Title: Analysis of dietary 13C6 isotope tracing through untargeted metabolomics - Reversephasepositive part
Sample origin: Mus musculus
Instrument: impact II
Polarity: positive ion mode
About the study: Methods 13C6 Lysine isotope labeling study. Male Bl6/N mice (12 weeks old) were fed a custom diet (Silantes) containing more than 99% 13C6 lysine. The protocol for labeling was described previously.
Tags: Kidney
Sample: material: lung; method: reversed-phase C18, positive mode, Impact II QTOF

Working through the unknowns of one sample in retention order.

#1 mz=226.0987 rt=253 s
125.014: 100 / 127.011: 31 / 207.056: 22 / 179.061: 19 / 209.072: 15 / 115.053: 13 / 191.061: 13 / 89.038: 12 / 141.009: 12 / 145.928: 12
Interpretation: Best ion formula, uncertain: C12H17ClNO+. The call may need more than this one scan. Estimated probability 0.80.
Peak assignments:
89.038 C7H5+
115.053 C9H7+
125.014 C7H6Cl+
141.009 C7H6ClO+
179.061 C11H12Cl+
191.061 C12H12Cl+
209.072 C12H14ClO+

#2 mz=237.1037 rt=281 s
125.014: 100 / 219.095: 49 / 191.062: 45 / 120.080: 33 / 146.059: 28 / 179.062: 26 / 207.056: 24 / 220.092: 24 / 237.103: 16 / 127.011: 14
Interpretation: Best ion formula, uncertain: C12H17N2OS+. The call may need more than this one scan. Estimated probability 0.77.
Peak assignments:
120.080 C8H10N+
146.059 C9H8NO+
191.062 C10H11N2S+
207.056 C10H11N2OS+
219.095 C12H15N2S+
237.103 precursor

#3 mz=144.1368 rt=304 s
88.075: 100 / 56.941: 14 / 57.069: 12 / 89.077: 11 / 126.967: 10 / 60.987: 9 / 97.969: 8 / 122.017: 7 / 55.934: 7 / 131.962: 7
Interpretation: Best ion formula, uncertain: C8H18NO+. Estimated probability 0.56.
Peak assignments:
57.069 C4H9+
88.075 C4H10NO+
